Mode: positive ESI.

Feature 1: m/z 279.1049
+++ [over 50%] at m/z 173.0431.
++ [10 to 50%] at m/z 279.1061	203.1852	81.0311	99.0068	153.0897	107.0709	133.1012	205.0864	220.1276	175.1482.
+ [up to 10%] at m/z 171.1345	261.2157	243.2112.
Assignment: Small ions: 133.1012 C10H13+. Tentative formulas, best first: C15H19O3S+, score 0.27. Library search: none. RT 333 s.

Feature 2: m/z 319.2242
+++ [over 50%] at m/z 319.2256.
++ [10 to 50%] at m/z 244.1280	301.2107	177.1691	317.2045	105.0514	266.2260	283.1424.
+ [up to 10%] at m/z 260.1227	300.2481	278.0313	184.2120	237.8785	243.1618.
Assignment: Ion formula probably C20H31O3+. This scan alone may not settle the call. RT 333 s.

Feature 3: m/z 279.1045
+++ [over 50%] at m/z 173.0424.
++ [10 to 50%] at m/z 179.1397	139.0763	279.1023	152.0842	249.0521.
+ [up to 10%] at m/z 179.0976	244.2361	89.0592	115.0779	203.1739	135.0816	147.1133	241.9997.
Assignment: Small ions: 139.0763 C8H11O2+, 135.0816 C9H11O+, 89.0592 C4H9O2+. No confident formula. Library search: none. RT 335 s.

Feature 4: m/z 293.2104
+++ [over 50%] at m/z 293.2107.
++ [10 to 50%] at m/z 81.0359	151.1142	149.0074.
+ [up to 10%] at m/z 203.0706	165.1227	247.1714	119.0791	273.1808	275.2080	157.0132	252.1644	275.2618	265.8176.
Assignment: Ion formula probably C18H29O3+. This scan alone may not settle the call. RT 339 s.

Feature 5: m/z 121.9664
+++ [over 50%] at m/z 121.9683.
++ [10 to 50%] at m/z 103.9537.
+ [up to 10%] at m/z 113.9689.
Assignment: Probably not a sample metabolite as such: iron adduct ion, FeC2H5NNa+. This scan alone may not settle the call. Confidence 0.90. RT 340 s.

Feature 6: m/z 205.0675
+++ [over 50%] at m/z 99.0059 [C2H4NaO3+ loss of C4H10O3].
++ [10 to 50%] at m/z 175.0199 [C4H8NaO6+ loss of C2H6]	205.0689 [C6H14NaO6+ (precursor)].
+ [up to 10%] at m/z 81.0300 [C3H6NaO+ loss of C3H8O5]	100.0070	160.9659.
Assignment: Ion formula probably C6H14NaO6+. This scan alone may not settle the call. Confidence 0.87. RT 341 s.

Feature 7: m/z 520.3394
+++ [over 50%] at m/z 520.3390 [C26H51NO7P+ (precursor)]	184.0715 [C5H15NO4P+].
++ [10 to 50%] at m/z 104.1047	518.3986	517.3149.
+ [up to 10%] at m/z 517.3793	279.1987	86.0988	426.0409	347.1393	99.0452 [C5H7O2+]	406.2012 [C18H33NO7P+ loss of C8H18]	483.3604	249.1004.
Assignment: A weak lead: LPC 18:2, C26H50NO7P, [M+H]+. Confidence 0.57. RT 342 s.

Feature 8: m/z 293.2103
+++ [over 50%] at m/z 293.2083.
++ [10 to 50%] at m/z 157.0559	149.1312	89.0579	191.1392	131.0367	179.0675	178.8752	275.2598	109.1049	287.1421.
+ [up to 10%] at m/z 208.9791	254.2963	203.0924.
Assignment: Ion formula probably C18H29O3+. This scan alone may not settle the call. RT 342 s.

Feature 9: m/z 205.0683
+++ [over 50%] at m/z 99.0051 [C2H4NaO3+ loss of C4H10O3]	205.0682 [C6H14NaO6+ (precursor)].
++ [10 to 50%] at m/z 175.0209 [C4H8NaO6+ loss of C2H6]	81.0300 [C3H6NaO+ loss of C3H8O5].
+ [up to 10%] at m/z 117.0251	83.0142.
Assignment: Ion formula probably C6H14NaO6+. This scan alone may not settle the call. Confidence 0.85. RT 343 s.

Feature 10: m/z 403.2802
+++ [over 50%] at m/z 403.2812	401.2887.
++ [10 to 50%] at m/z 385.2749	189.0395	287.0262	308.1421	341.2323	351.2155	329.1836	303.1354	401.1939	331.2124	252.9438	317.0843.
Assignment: Ion formula probably C23H40NaO4+. Another ion of the same compound would help confirm this. Much of the strong signal is not assigned to this ion. RT 344 s.

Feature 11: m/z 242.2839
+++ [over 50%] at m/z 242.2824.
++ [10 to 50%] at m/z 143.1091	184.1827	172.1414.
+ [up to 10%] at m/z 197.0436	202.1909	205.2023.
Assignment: The ion is C16H36N+. RT 346 s.

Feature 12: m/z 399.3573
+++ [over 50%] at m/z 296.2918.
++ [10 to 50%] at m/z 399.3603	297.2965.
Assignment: The ion is C23H47N2O3+. This scan alone may not settle the call. Much of the strong signal is not assigned to this ion. RT 349 s.

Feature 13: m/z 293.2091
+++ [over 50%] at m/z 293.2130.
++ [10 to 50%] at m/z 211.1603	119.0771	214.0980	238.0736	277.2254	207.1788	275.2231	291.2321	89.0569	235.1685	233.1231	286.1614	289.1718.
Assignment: Ion formula probably C18H29O3+. This scan alone may not settle the call. Much of the strong signal is not assigned to this ion. RT 356 s.

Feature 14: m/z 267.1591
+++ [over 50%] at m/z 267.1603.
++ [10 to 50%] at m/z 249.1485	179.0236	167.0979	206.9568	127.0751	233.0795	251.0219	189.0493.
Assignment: Ion formula probably C15H23O4+. RT 356 s.

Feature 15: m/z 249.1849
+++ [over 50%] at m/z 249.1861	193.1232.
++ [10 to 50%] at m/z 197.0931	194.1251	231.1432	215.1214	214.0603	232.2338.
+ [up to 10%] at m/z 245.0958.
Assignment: Ion formula probably C16H25O2+. RT 359 s.

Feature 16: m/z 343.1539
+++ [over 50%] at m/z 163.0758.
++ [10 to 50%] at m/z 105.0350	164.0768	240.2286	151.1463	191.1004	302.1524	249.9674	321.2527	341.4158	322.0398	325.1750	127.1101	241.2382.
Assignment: Likely Di(propylene glycol) dibenzoate, CC(COCC(C)OC(=O)c1ccccc1)OC(=O)c1ccccc1 (C20H22O5, [M+H]+). RT 360 s.

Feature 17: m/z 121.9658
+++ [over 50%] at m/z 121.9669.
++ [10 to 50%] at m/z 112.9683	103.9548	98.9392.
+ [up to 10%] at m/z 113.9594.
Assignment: Likely inorganic or metal-containing ion. Confidence 0.80. RT 360 s.

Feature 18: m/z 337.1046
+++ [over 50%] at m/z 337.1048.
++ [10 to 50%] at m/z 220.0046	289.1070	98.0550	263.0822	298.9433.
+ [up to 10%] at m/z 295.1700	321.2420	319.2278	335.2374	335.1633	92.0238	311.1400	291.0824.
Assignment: Ion formula probably C18H18NaO5+. Another ion of the same compound would help confirm this. RT 361 s.

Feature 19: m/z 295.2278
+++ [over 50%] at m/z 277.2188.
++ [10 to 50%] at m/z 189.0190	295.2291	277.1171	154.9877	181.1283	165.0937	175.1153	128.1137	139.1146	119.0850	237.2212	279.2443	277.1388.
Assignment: Ion formula probably C18H31O3+. This scan alone may not settle the call. Much of the strong signal is not assigned to this ion. RT 364 s.

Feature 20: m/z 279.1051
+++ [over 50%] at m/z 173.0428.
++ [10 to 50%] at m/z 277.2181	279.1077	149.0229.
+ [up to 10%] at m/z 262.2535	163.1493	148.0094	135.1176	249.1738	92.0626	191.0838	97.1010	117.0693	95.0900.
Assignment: Small ions: 135.1176 C10H15+, 117.0693 C9H9+, 97.1010 C7H13+. Tentative formulas, best first: C15H19O3S+, score 0.34. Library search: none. RT 366 s.

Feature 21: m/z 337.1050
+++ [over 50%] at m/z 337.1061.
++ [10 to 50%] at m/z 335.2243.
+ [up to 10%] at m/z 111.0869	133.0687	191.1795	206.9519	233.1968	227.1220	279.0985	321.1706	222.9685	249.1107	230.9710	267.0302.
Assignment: Ion formula probably C18H18NaO5+. Another ion of the same compound would help confirm this. RT 366 s.

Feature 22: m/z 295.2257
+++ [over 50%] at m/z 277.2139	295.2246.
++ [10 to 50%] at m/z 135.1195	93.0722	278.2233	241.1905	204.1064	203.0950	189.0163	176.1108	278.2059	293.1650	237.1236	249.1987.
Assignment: Ion formula probably C18H31O3+. Much of the strong signal is not assigned to this ion. RT 367 s.

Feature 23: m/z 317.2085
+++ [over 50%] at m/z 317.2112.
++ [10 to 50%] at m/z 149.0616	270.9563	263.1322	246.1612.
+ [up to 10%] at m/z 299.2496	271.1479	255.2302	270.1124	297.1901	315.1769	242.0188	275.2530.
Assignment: Ion formula probably C20H29O3+. This scan alone may not settle the call. RT 371 s.

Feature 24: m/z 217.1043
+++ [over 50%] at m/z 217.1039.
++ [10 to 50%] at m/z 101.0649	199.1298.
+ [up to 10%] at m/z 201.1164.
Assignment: Ion formula probably C6H13N6O3+. This scan alone may not settle the call. RT 372 s.

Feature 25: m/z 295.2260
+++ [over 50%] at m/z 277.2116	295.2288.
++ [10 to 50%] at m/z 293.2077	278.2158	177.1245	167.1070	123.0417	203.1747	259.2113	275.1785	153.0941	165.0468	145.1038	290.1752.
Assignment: Ion formula probably C18H31O3+. RT 373 s.

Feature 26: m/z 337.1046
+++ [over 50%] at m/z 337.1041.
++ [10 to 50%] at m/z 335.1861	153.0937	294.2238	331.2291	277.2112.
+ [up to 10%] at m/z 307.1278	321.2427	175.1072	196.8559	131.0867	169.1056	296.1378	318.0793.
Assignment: The ion is C18H18NaO5+. Another ion of the same compound would help confirm this. RT 373 s.

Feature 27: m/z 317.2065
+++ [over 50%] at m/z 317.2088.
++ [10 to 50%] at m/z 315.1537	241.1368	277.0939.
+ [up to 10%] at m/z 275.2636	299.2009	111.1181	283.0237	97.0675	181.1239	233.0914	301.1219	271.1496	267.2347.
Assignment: Ion formula probably C18H30NaO3+. This scan alone may not settle the call. RT 374 s.

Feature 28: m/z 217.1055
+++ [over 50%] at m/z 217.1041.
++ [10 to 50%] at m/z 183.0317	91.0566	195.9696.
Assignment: Ion formula probably C6H13N6O3+. This scan alone may not settle the call. RT 376 s.

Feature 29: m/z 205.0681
+++ [over 50%] at m/z 99.0046 [C2H4NaO3+ loss of C4H10O3]	205.0689 [C6H14NaO6+ (precursor)].
++ [10 to 50%] at m/z 175.0223 [C4H8NaO6+ loss of C2H6]	117.0150 [C2H6NaO4+ loss of C4H8O2].
+ [up to 10%] at m/z 157.0453	186.0905	166.9717	152.0163	140.0266	162.9837	105.0334.
Assignment: Ion formula probably C6H14NaO6+. Another ion of the same compound would help confirm this. Confidence 0.71. RT 377 s.

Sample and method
MS platform: maXis
Sample: run type: blank
Project: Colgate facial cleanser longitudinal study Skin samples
